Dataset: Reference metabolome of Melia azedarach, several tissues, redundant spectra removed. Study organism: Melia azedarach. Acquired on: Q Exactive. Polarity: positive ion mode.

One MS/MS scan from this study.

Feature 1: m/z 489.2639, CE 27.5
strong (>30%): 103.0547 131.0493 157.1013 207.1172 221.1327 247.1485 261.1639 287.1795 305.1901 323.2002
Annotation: Tentative composition C31H37O5+.
Peak formulas, by exact mass: 305.1901 C22H25O+; 287.1795 C22H23+; 261.1639 C20H21+; 247.1485 C19H19+; 221.1327 C17H17+; 207.1172 C16H15+; 157.1013 C12H13+; 131.0493 C9H7O+; 103.0547 C8H7+
